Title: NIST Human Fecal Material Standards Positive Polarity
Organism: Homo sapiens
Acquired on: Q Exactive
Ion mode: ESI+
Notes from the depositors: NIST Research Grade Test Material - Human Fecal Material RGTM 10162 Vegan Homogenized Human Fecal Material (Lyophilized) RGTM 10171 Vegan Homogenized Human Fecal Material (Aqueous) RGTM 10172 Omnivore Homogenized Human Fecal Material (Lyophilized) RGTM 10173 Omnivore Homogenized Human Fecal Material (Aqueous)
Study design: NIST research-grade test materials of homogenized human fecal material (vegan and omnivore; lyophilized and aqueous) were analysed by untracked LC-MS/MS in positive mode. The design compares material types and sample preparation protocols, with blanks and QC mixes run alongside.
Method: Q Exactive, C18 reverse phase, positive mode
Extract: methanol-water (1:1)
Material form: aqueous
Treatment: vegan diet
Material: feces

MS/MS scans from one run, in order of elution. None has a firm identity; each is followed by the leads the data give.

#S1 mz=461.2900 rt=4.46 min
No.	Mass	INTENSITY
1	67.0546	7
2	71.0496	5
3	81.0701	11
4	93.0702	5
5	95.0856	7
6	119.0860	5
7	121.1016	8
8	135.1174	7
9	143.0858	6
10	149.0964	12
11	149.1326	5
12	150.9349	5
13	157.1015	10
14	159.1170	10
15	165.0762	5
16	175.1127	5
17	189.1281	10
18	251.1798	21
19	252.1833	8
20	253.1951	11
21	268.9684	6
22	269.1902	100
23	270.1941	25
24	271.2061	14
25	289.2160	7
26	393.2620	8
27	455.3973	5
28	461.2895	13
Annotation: Likely formula C27H40O6 ([M+H]+, ion C27H41O6+). Class: Steroids and steroid derivatives. Confidence 0.72.

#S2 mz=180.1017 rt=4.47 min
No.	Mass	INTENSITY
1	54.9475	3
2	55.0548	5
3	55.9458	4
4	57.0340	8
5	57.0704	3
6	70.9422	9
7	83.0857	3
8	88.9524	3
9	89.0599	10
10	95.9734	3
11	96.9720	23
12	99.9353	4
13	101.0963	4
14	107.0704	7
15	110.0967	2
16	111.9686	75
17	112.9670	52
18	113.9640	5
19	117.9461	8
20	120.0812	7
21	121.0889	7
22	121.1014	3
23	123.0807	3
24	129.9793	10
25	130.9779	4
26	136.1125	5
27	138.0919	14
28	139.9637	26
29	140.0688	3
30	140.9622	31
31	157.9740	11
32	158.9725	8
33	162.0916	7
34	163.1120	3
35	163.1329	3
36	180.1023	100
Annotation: Assigned ions: 162.0916 C10H12NO+, 138.0919 C8H12NO+, 136.1125 C9H14N+, 120.0812 C8H10N+, 57.0340 C3H5O+, 55.0548 C4H7+. Likely formula C10H13NO2 ([M+H]+, ion C10H14NO2+). Some main peaks are unassigned, so the spectrum may be mixed.

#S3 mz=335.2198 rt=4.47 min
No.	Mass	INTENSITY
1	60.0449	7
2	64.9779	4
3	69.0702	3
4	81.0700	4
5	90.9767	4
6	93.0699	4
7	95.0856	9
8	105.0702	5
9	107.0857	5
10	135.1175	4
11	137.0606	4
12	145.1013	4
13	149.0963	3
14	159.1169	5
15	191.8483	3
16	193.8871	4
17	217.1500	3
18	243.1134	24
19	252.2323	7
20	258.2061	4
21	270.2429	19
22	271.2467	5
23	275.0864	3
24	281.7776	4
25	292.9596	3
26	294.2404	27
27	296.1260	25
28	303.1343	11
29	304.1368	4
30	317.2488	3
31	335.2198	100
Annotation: Ion formula C18H32NaO4+; adduct and structure open. A better scan would help confirm this. Some main peaks are unassigned, so the spectrum may be mixed.

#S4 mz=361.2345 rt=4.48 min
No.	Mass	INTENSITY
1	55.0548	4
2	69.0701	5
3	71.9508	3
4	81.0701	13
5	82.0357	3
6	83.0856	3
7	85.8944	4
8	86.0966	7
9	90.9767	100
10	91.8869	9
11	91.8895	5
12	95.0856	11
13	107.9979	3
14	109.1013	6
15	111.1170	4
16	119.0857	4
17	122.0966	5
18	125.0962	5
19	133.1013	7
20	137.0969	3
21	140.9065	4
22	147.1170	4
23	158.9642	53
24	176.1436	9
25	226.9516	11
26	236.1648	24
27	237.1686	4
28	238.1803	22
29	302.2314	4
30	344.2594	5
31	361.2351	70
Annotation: Ion formula C20H34NaO4+; adduct and structure open. A better scan would help confirm this. Some main peaks are unassigned, so the spectrum may be mixed.

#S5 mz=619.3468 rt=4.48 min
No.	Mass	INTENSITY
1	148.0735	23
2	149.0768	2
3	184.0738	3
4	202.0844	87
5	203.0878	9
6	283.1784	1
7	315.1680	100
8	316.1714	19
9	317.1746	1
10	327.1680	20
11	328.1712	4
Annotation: [M+Na]+ of C33H48N4O6, probably Stercobilinogen, CCC1C(=O)NC(Cc2[nH]c(Cc3[nH]c(CC4NC(=O)C(C)C4CC)c(C)c3CCC(=O)O)c(CCC(=O)O)c2C)C1C. Confidence 0.77.
Possible structures for C33H48N4O6 [M+Na]+ (probability): Stercobilinogen, CCC1C(=O)NC(Cc2[nH]c(Cc3[nH]c(CC4NC(=O)C(C)C4CC)c(C)c3CCC(=O)O)c(CCC(=O)O)c2C)C1C (77%); not listed (23%)

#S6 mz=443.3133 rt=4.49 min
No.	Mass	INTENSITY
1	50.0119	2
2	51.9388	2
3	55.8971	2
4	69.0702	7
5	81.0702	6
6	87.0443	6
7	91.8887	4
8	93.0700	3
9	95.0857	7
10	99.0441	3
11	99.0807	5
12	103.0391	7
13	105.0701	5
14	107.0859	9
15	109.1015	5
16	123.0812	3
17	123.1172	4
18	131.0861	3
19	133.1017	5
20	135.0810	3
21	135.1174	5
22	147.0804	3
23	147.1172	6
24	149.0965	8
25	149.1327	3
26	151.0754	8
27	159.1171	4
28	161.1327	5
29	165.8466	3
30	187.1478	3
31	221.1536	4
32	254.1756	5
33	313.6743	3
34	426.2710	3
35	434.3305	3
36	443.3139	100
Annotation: Assigned ions: 151.0754 C9H11O2+, 149.0965 C10H13O+, 107.0859 C8H11+. Best ion formula, uncertain: C26H44NaO4+. Confidence 0.66.
Possible structures for C26H44O4 [M+Na]+ (probability): Obeticholic acid, CCC1C(O)C2C3CCC(C(C)CCC(=O)O)C3(C)CCC2C2(C)CCC(O)CC12 (15%); not listed (85%)

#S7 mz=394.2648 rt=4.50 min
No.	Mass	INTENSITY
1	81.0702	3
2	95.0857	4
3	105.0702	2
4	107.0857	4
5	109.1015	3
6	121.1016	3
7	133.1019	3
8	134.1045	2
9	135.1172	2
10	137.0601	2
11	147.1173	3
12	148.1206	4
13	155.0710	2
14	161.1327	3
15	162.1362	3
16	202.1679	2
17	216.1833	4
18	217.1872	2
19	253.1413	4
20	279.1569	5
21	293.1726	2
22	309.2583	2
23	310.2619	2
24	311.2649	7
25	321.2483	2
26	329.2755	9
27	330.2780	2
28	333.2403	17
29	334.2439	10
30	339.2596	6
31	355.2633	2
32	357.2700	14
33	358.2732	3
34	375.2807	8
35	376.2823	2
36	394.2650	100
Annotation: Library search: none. Formula: undetermined. Losses from the precursor: C2H4O2 to 334.2439. Low-mass fragments fit 147.1173 C11H15+, 107.0857 C8H11+, 95.0857 C7H11+.

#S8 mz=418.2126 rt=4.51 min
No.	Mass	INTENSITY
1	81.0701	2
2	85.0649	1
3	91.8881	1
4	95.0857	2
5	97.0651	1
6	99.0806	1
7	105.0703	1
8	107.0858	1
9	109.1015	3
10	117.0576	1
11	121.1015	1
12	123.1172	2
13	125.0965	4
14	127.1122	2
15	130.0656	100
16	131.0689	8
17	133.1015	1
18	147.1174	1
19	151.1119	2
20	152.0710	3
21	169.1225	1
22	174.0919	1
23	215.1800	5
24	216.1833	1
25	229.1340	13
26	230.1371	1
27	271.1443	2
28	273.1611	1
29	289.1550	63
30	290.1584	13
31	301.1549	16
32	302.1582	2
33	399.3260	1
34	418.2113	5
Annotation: Fragment formulas: 301.1549 C17H21N2O3+, 289.1550 C16H21N2O3+, 229.1340 C14H17N2O+, 130.0656 C9H8N+. Likely formula C25H27N3O3 ([M+H]+, ion C25H28N3O3+). Confidence 0.88.

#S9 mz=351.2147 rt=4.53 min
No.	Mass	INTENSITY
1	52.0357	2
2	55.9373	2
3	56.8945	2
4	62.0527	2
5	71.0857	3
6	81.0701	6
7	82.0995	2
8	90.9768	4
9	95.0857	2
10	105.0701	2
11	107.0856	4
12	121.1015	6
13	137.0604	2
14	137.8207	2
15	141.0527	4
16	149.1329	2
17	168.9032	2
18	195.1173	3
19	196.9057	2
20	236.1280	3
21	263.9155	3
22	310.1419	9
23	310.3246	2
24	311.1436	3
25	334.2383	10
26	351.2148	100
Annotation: Best ion formula, uncertain: C18H32NaO5+. A better scan would help confirm this.

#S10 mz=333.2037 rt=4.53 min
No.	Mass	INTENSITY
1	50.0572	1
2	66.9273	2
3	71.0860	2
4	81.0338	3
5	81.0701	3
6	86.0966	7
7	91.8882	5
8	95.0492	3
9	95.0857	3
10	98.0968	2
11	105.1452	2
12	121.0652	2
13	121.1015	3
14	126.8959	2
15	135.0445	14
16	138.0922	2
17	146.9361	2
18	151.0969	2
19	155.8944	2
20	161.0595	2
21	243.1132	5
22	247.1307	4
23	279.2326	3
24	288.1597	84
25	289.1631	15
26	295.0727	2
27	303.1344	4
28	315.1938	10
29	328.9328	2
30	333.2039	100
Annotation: Best ion formula, uncertain: C18H30NaO4+. A better scan would help confirm this.

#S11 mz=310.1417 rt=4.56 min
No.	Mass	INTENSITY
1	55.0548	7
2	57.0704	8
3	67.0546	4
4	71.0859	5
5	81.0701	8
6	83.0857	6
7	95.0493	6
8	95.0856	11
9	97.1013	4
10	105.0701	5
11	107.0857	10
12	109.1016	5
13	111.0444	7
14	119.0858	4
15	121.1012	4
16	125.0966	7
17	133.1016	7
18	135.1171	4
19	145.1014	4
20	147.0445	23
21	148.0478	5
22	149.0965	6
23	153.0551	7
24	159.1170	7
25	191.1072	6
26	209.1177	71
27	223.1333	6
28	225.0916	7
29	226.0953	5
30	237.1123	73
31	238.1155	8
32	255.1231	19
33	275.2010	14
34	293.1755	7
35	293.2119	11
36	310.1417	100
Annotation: [M+Na]+ of C17H21NO3, probably Piperanine, O=C(C=CCCc1ccc2c(c1)OCO2)N1CCCCC1. Another ion of the same compound would help confirm this. Confidence 0.79.

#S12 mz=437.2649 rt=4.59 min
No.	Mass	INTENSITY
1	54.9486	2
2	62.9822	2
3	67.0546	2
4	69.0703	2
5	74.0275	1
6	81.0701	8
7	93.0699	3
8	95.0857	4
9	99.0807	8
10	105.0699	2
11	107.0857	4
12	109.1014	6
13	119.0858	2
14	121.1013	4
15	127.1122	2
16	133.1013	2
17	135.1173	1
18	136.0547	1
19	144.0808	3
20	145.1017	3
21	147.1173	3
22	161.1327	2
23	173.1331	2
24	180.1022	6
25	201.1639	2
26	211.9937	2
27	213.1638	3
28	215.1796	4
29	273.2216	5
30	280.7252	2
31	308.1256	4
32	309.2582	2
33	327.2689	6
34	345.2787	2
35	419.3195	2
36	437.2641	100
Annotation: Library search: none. Formula: undetermined. Low-mass fragments fit 109.1014 C8H13+, 99.0807 C6H11O+, 81.0701 C6H9+.

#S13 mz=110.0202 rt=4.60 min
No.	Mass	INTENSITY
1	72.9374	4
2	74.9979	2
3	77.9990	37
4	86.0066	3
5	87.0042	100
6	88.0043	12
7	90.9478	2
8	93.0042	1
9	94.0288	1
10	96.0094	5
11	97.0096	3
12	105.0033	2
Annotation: Likely magnesium adduct ion: MgC2H4N3O+. A better scan would help confirm this. Confidence 0.89.

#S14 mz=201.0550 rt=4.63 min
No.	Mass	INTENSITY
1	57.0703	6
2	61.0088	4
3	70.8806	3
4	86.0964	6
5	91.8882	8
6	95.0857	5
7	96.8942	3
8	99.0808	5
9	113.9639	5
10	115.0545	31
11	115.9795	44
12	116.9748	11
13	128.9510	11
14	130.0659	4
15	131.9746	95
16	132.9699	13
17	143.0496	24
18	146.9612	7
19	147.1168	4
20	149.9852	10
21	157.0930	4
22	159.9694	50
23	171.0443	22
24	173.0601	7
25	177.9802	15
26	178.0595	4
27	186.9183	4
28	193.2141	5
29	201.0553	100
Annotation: Ion formula C12H9O3+; adduct and structure open. A better scan would help confirm this. Some main peaks are unassigned, so the spectrum may be mixed.

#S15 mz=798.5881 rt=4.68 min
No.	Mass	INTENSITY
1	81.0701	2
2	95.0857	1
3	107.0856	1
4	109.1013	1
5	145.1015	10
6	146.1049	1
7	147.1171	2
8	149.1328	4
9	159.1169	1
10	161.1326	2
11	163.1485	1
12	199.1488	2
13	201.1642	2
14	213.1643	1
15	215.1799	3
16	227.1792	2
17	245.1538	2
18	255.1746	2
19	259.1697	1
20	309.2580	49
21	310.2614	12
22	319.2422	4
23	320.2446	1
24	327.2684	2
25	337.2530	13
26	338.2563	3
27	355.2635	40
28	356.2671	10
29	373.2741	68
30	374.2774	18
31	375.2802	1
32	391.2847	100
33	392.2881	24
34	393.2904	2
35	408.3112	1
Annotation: [2M+NH4]+ of C24H38O4; a weak lead is 12-Ketolithocholic acid, CC(CCC(=O)O)C1CCC2C3CCC4CC(O)CCC4(C)C3CC(=O)C12C or something close to it. Another ion of the same compound would help confirm this. Confidence 0.61.
